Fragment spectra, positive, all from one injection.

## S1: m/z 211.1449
strong (>30%): 211.146 [precursor]
medium (5-30%): 84.958 86.095 [C5H12N+] 98.059 [C5H8NO+] 102.081 137.096 [C9H13O+] 154.074 169.069 183.149 [C10H19N2O+] 185.055 185.165 188.030 188.095
weak (<5%): 84.082 [C5H10N+] 102.967 114.064 114.091 [C6H12NO+] 138.126 [C9H16N+] 160.986 168.916 183.017 209.129
Call: Tentatively Cyclo(proline-leucine), CC(C)CC1NC(=O)C2CCCN2C1=O or a related isomer (C11H18N2O2, [M+H]+). Likely class: Carboxylic acids and derivatives. Eluted at 3.5 min.
Possible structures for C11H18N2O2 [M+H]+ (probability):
  Cyclo(proline-leucine), CC(C)CC1NC(=O)C2CCCN2C1=O, p=43%
  CCCCC1NC(=O)C2CCCN2C1=O, p=3%
  other, p=54%

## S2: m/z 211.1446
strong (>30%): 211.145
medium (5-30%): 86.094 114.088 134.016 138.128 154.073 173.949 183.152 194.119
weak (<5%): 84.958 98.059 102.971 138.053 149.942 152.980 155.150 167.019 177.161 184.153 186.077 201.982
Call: Composition C11H19N2O2+; not identified further. Eluted at 3.9 min.

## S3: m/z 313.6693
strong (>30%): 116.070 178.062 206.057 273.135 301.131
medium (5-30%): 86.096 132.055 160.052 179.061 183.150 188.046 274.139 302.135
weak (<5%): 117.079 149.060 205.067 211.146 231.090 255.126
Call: Small ions: 86.096 C5H12N+. No confident formula. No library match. Eluted at 3.1 min.

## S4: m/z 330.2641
strong (>30%): 76.038 [C2H6NO2+] 237.220 [C16H29O+] 312.252 [C18H34NO3+]
medium (5-30%): 77.044 81.074 83.077 93.072 95.090 97.054 111.116 [C8H15+] 123.114 170.103 179.088 189.951 205.968 215.088 218.167 219.209 [C16H27+] 260.963 267.252 278.819 290.016 294.239 301.087 309.082 311.922 313.266 323.049
Call: Tentatively 3-hydroxyhexadecanoyl glycine, CCCCCCCCCCCCCC(O)CC(=O)NCC(=O)O or a related isomer (C18H35NO4, [M+H]+). Likely class: Carboxylic acids and derivatives. Eluted at 3.9 min.
Possible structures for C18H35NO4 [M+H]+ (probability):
  3-hydroxyhexadecanoyl glycine, CCCCCCCCCCCCCC(O)CC(=O)NCC(=O)O, p=14%
  other, p=86%

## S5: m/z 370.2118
strong (>30%): 86.096 [C5H12N+] 183.149 [C10H19N2O+] 229.152 [C11H21N2O3+] 273.135 301.130
medium (5-30%): 74.917 113.097 [C7H13O+] 116.072 [C5H10NO2+] 160.047 160.129 178.060 [C8H8N3O2+] 179.068 206.056 [C9H8N3O3+] 212.147 230.152 274.137 288.120 302.133 303.125 307.030 312.140
weak (<5%): 155.112 174.136 188.043 [C9H6N3O2+] 205.980 279.229 316.059 352.258
Call: Tentative composition C21H28N3O3+. This ion alone may not settle the call. Eluted at 3.4 min.

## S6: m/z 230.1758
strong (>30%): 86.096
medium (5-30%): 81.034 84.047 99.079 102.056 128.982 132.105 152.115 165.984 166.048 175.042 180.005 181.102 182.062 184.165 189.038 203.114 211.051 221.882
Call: C12H24NO3+; most likely C12H23NO3 as [M+H]+. No structure assigned. Eluted at 3.2 min.

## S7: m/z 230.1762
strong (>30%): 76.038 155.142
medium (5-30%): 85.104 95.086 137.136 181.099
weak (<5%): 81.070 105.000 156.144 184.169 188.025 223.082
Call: Tentative formulas, best first: C12H24NO3+ (47% of fragment height). If right, neutral C12H23NO3, [M+H]+. Assuming C12H24NO3+: assigned ions: 184.169 C11H22NO+, 155.142 C10H19O+, 95.086 C7H11+, 81.070 C6H9+, 76.038 C2H6NO2+. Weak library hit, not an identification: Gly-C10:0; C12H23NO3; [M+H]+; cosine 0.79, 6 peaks. Eluted at 3.6 min.

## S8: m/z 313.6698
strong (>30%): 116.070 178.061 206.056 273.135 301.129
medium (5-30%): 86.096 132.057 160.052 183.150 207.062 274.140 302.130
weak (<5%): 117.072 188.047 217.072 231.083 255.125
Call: Small ions: 86.096 C5H12N+. No confident formula. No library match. Eluted at 3.2 min.

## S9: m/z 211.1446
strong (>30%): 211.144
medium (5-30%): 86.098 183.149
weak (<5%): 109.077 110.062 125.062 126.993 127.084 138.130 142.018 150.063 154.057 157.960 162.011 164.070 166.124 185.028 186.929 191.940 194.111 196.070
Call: C11H19N2O2+; most likely C11H18N2O2 as [M+H]+. No structure assigned. Eluted at 3.8 min.

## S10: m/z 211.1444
strong (>30%): 211.144 [precursor]
medium (5-30%): 86.097 [C5H12N+] 183.149 [C10H19N2O+]
weak (<5%): 114.093 123.113 136.086 138.126 [C9H16N+] 144.081 [C10H10N+] 148.075 [C9H10NO+] 151.097 153.066 [C7H9N2O2+] 154.071 155.084 156.032 159.039 165.001 167.123 167.152 194.122
Call: Tentatively Cyclo(proline-leucine), CC(C)CC1NC(=O)C2CCCN2C1=O or a related isomer (C11H18N2O2, [M+H]+). Likely class: Carboxylic acids and derivatives. Eluted at 3.2 min.
Possible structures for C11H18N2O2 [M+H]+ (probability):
  Cyclo(proline-leucine), CC(C)CC1NC(=O)C2CCCN2C1=O, p=34%
  CCCCC1NC(=O)C2CCCN2C1=O, p=7%
  other, p=59%

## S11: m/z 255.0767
strong (>30%): 181.076 [C12H9N2+] 209.067 227.082 [C13H11N2O2+] 255.078 [precursor]
medium (5-30%): 127.056 [C10H7+] 128.063 129.081 130.074 140.052 154.062 163.077 173.039 182.063 182.087 195.086 195.115 201.911 212.125 228.070 228.124 236.069 237.078 242.076 247.022
weak (<5%): 223.084
Call: C14H11N2O3+; most likely C14H10N2O3 as [M+H]+. No structure assigned. Eluted at 3.2 min.

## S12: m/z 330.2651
strong (>30%): 76.039 [C2H6NO2+] 312.250 [C18H34NO3+]
medium (5-30%): 81.063 83.087 [C6H11+] 95.084 [C7H11+] 97.101 [C7H13+] 109.099 139.114 195.009 202.026 219.206 237.221 [C16H29O+] 238.229 289.028 325.050 326.098
weak (<5%): 95.068 150.018 210.043 210.955 217.060 267.957 286.095 289.113 301.087 305.125 321.093 322.177
Call: C18H36NO4+; most likely C18H35NO4 as [M+H]+. No structure assigned. Eluted at 3.9 min.
Possible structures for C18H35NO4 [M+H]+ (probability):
  3-hydroxyhexadecanoyl glycine, CCCCCCCCCCCCCC(O)CC(=O)NCC(=O)O, p=14%
  other, p=86%

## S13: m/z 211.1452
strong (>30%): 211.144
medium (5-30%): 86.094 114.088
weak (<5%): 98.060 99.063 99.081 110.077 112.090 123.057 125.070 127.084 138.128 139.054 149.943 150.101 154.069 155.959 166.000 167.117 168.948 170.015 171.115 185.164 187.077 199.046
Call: Composition C11H19N2O2+; not identified further. This scan alone may not settle the call. Eluted at 3.9 min.

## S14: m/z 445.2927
strong (>30%): 186.150 [C10H20NO2+]
medium (5-30%): 135.001 187.146 [C14H19+] 211.146 [C16H19+] 214.145 [C11H20NO3+] 316.111 316.211 [C16H30NO5+] 317.077 331.073 374.957 401.198 408.057
weak (<5%): 80.049 [C5H6N+] 116.090 120.081 170.945 214.121 [C14H16NO+] 229.987 232.153 247.882 289.099 314.159 [C15H24NO6+] 315.953 360.104 399.291 412.984 418.859 443.212
Call: Tentative composition C22H41N2O7+. Eluted at 4.1 min.
Possible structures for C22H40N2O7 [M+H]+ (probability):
  Subenniatin A, CC(C)C(O)C(=O)N(C)C(C(=O)OC(C(=O)N(C)C(C(=O)O)C(C)C)C(C)C)C(C)C, p=20%
  CC(C)CC(O)C(=O)NC(C(=O)OC(C(=O)NC(CC(C)C)C(=O)O)C(C)C)C(C)C, p=8%
  CCCCCCNC(CCC(=O)O)C(=O)OC(=O)C(CCC(=O)O)NCCCCCC, p=7%
  other, p=65%

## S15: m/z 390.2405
strong (>30%): 132.081 [C9H10N+] 188.145 273.162 [C16H21N2O2+] 277.156 390.242 [precursor]
medium (5-30%): 105.068 [C8H9+] 120.080 [C8H10N+] 130.067 131.071 [C6H11O3+] 133.081 146.099 159.105 189.147 231.152 245.167 278.160
weak (<5%): 86.096 [C5H12N+] 91.055 [C7H7+] 93.072 117.073 118.064 121.084 131.086 144.084 217.171
Call: Tentative composition C21H32N3O4+. Eluted at 3.1 min.

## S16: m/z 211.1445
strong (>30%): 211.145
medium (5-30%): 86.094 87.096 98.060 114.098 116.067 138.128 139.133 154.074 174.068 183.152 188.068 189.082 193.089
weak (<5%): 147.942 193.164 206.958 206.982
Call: Tentative composition C11H19N2O2+. Eluted at 3.4 min.

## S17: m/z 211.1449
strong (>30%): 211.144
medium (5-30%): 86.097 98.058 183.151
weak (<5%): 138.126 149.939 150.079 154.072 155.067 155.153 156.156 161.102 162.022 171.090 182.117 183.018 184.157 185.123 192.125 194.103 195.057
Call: Tentative composition C11H19N2O2+. Eluted at 3.2 min.

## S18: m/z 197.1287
strong (>30%): 197.130 [precursor]
medium (5-30%): 149.104 154.072 169.134 [C9H17N2O+] 173.080
weak (<5%): 116.007 141.139 [C8H17N2+] 168.125
Call: Tentative composition C10H17N2O2+. Eluted at 3.1 min.

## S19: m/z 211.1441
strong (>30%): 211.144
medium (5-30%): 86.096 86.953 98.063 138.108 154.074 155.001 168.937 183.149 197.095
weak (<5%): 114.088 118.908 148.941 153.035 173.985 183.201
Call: C11H19N2O2+; most likely C11H18N2O2 as [M+H]+. No structure assigned. Eluted at 4.5 min.

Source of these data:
Species named by the depositors: Escherichia coli
Acquired on: maXis 4G
Sample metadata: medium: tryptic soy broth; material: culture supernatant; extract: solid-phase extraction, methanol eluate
Title: AMG Bloom Attack
